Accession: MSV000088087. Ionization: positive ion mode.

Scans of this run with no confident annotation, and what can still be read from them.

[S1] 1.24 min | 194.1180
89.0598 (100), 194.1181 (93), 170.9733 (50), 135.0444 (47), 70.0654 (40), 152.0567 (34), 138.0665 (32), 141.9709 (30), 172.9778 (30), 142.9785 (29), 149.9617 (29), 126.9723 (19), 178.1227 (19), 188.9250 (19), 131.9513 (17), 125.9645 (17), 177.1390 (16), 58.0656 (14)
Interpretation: Ion formula probably C11H16NO2+. This scan alone may not settle the call.

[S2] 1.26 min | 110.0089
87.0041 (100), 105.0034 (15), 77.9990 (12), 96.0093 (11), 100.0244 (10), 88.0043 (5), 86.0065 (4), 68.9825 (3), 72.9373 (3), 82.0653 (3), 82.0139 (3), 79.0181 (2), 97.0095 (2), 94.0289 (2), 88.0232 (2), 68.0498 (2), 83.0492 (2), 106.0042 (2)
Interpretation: Reads as magnesium adduct ion (MgC3H4NO2+).

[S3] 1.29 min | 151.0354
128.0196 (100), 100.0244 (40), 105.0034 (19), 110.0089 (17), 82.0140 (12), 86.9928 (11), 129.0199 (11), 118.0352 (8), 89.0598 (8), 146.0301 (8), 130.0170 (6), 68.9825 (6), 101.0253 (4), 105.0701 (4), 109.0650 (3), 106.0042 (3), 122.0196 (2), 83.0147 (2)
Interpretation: Reads as magnesium adduct ion (MgC5H7N2O2+).

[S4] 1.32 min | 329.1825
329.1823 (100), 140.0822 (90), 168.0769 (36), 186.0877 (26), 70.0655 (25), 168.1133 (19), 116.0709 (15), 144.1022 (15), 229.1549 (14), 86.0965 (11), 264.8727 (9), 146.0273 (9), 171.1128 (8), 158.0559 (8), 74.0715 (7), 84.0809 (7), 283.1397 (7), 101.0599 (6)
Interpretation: Ion formula probably C14H25N4O5+.
Annotated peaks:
  70.0655 = C4H8N+
  84.0809 = C5H10N+
  86.0965 = C5H12N+
  101.0599 = C5H9O2+
  116.0709 = C5H10NO2+
  140.0822 = C6H10N3O+
  144.1022 = C7H14NO2+
  158.0559 = C5H8N3O3+
  168.0769 = C7H10N3O2+
  168.1133 = C8H14N3O+
  171.1128 = C8H15N2O2+
  186.0877 = C7H12N3O3+
  229.1549 = C11H21N2O3+
  283.1397 = C12H19N4O4+ (loss of C2H6O)
  329.1823 = C14H25N4O5+ precursor

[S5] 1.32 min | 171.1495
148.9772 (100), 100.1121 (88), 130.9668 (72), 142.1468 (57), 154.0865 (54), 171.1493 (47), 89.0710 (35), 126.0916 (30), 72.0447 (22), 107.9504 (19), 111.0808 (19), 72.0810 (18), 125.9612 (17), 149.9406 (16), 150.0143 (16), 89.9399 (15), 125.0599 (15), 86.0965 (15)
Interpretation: Ion formula probably C9H19N2O+.

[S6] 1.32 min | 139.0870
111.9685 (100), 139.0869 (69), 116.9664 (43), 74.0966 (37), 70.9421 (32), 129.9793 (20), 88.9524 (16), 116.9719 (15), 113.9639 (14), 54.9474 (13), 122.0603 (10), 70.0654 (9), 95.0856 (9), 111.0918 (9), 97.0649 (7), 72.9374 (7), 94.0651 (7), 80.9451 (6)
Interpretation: Ion formula probably C7H11N2O+. The call may need more than this one scan. Some main peaks are unassigned, so the spectrum may be mixed.

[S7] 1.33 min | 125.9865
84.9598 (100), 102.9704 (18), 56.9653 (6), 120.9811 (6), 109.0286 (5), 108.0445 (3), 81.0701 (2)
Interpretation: Reads as calcium adduct ion (CaC3H4NO2+).

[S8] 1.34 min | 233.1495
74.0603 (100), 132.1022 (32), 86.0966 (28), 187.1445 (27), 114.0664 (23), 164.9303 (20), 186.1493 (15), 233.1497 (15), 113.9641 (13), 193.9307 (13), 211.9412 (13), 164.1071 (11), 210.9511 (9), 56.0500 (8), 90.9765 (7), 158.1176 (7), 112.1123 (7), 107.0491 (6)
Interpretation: Ion C10H21N2O4+, likely [M+H]+ of C10H20N2O4; structure open. Likely class: Carboxylic acids and derivatives.
Structure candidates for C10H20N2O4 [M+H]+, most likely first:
  Threonylleucine, CC(C)CC(NC(=O)C(N)C(C)O)C(=O)O: 14%
  2-[(3-amino-2-hydroxybutanoyl)amino]-4-methylpentanoic acid, CC(C)CC(NC(=O)C(O)C(C)N)C(=O)O: 5%
  CCC(C)C(NC(=O)CNCCO)C(=O)O (in silico): 4%
  other: 77%
Annotated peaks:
  56.0500 = C3H6N+
  74.0603 = C3H8NO+
  86.0966 = C5H12N+
  107.0491 = C7H7O+
  112.1123 = C7H14N+
  132.1022 = C6H14NO2+
  158.1176 = C8H16NO2+ (loss of C2H5NO2)
  187.1445 = C9H19N2O2+ (loss of CH2O2)
  233.1497 = C10H21N2O4+ precursor

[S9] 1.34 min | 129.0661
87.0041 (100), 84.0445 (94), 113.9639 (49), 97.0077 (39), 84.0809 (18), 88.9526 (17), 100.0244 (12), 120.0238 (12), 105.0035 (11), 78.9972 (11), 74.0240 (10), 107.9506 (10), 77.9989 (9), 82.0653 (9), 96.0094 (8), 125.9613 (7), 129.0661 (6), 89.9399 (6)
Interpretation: Ion formula C5H9N2O2+; adduct and structure open. Some main peaks are unassigned, so the spectrum may be mixed.

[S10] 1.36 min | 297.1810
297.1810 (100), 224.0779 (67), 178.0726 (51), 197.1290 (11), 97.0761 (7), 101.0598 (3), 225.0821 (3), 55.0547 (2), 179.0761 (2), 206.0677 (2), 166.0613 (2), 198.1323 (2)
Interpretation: Ion formula probably C15H25N2O4+. This scan alone may not settle the call.

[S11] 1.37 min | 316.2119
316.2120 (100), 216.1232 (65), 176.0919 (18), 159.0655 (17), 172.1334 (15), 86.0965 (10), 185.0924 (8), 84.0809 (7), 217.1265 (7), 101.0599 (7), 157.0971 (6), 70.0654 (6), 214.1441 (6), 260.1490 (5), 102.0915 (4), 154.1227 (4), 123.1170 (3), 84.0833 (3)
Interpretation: Tentatively COC(=O)CCC(=O)OCCN1C(C)(C)CC(O)CC1(C)C (C16H29NO5, [M+H]+).
Structure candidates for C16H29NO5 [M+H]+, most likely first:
  COC(=O)CCC(=O)OCCN1C(C)(C)CC(O)CC1(C)C: 55%
  C=C(CC(=O)OC)OOCCN1C(C)(C)CC(O)CC1(C)C: 4%
  other: 41%
Annotated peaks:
  70.0654 = C4H8N+
  84.0809 = C5H10N+
  86.0965 = C5H12N+
  101.0599 = C5H9O2+
  102.0915 = C5H12NO+
  123.1170 = C9H15+
  154.1227 = C9H16NO+
  159.0655 = C7H11O4+
  172.1334 = C9H18NO2+
  176.0919 = C7H14NO4+
  214.1441 = C11H20NO3+
  216.1232 = C10H18NO4+
  260.1490 = C12H22NO5+ (loss of C4H8)
  316.2120 = C16H30NO5+ precursor

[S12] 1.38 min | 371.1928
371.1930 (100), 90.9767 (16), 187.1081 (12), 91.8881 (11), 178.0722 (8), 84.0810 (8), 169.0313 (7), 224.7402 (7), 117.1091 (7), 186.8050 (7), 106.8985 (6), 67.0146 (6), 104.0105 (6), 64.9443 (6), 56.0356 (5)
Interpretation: Ion formula probably C16H27N4O6+. Another ion of the same compound would help confirm this.

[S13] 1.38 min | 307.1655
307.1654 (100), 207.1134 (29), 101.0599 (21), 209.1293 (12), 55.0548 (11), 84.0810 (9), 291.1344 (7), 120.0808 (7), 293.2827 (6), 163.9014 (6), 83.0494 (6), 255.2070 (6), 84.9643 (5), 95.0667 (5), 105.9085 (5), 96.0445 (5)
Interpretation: Ion C16H23N2O4+, likely [M+H]+ of C16H22N2O4; structure open.
Annotated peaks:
  55.0548 = C4H7+
  83.0494 = C5H7O+
  84.0810 = C5H10N+
  96.0445 = C5H6NO+
  101.0599 = C5H9O2+
  120.0808 = C8H10N+
  207.1134 = C11H15N2O2+
  209.1293 = C11H17N2O2+ (loss of C5H6O2)
  291.1344 = C15H19N2O4+ (loss of CH4)
  307.1654 = C16H23N2O4+ precursor

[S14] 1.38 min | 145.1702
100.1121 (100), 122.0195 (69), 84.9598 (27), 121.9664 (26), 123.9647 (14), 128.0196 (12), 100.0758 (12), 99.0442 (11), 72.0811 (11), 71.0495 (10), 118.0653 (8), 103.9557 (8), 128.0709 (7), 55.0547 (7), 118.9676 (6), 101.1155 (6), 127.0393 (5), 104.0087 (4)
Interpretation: Ion C8H21N2+, likely [M+H]+ of C8H20N2; structure open. Some main peaks are unassigned, so the spectrum may be mixed.

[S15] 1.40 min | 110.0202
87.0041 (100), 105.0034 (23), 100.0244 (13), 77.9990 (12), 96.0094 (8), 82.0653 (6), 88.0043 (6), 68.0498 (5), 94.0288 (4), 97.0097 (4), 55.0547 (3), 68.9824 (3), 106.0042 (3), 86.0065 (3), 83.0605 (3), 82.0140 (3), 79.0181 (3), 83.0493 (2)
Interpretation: Reads as magnesium adduct ion (MgC2H4N3O+).

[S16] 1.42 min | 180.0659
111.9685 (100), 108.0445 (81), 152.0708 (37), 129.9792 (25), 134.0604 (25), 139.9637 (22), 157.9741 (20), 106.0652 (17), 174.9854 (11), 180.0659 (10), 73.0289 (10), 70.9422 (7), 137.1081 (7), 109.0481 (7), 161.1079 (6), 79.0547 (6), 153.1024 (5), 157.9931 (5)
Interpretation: Ion formula C9H10NO3+; adduct and structure open. Some main peaks are unassigned, so the spectrum may be mixed.

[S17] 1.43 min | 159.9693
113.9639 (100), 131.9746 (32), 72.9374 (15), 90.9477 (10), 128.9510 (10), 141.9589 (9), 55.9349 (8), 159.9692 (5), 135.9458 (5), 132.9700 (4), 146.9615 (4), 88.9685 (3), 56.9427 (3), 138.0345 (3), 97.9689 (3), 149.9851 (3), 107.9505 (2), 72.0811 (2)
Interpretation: Reads as inorganic or metal-containing ion.

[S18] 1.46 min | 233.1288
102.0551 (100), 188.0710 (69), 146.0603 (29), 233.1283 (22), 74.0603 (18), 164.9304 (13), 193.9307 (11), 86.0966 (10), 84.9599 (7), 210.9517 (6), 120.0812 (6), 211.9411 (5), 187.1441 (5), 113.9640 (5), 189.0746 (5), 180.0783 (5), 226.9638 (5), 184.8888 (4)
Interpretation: Tentatively 2-(dimethylamino)-3-(1H-indol-3-yl)propanoic acid, CN(C)C(Cc1c[nH]c2ccccc12)C(=O)O (C13H16N2O2, [M+H]+). Likely class: Indoles and derivatives.
Structure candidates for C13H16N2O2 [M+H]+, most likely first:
  2-(dimethylamino)-3-(1H-indol-3-yl)propanoic acid, CN(C)C(Cc1c[nH]c2ccccc12)C(=O)O: 68%
  other: 32%
Annotated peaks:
  74.0603 = C3H8NO+
  86.0966 = C5H12N+
  102.0551 = C4H8NO2+
  120.0812 = C8H10N+
  146.0603 = C9H8NO+ (loss of C4H9NO)
  188.0710 = C11H10NO2+ (loss of C2H7N)
  233.1283 = C13H17N2O2+ precursor

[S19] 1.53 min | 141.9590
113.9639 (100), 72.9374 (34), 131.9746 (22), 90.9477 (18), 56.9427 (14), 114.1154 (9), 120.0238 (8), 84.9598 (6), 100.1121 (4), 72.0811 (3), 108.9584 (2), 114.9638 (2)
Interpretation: Reads as inorganic or metal-containing ion.

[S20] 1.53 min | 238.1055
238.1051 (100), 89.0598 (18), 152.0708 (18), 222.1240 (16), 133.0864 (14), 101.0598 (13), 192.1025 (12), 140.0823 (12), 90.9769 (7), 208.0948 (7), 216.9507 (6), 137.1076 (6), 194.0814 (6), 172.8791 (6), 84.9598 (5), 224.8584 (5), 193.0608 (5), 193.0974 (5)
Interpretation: Ion formula C10H17NNaO4+; adduct and structure open. Another ion of the same compound would help confirm this.

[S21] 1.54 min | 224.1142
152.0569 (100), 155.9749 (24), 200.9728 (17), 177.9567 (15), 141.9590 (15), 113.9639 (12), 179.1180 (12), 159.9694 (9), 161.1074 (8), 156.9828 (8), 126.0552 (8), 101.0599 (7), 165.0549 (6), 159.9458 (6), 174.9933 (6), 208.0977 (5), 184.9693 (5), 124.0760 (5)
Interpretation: Fragments with one fitting formula: 161.1074 C10H13N2+, 101.0599 C5H9O2+.

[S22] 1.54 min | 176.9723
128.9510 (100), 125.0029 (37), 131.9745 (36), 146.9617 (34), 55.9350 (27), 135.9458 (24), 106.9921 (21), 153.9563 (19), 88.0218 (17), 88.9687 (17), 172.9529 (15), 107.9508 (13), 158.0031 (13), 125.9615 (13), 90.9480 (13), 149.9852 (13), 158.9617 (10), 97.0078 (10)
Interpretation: Reads as inorganic or metal-containing ion.

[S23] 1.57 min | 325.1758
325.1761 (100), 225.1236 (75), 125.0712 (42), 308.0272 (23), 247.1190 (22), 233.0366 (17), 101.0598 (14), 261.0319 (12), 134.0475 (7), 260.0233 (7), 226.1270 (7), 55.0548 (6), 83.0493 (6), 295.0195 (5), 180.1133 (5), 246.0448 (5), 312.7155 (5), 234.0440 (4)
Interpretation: Ion C16H25N2O5+, likely [M+H]+ of C16H24N2O5; structure open. This scan alone may not settle the call.
Structure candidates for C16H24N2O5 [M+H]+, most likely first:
  COc1ccccc1OCC(O)CN1CCN(CC(=O)O)CC1: 33%
  other: 67%
Annotated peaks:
  55.0548 = C4H7+
  83.0493 = C5H7O+
  101.0598 = C5H9O2+
  125.0712 = C6H9N2O+
  225.1236 = C11H17N2O3+
  325.1761 = C16H25N2O5+ precursor

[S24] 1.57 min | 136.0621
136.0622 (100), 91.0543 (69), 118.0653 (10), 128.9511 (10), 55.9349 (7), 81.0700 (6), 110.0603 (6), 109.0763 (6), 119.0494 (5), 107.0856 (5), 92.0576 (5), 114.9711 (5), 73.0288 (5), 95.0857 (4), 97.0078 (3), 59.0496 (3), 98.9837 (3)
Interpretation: Ion formula probably C5H6N5+.

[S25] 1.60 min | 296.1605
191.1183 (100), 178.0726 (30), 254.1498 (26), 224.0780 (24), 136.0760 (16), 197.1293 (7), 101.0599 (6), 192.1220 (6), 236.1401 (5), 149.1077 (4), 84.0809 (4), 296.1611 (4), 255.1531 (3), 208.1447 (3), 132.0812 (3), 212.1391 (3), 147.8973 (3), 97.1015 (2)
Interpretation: Ion formula probably C14H22N3O4+. Likely class: Carboxylic acids and derivatives.
Annotated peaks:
  101.0599 = C5H9O2+
  136.0760 = C8H10NO+
  191.1183 = C11H15N2O+
  197.1293 = C10H17N2O2+ (loss of C4H5NO2)
  236.1401 = C12H18N3O2+ (loss of C2H4O2)
  254.1498 = C12H20N3O3+ (loss of C2H2O)
  296.1611 = C14H22N3O4+ precursor
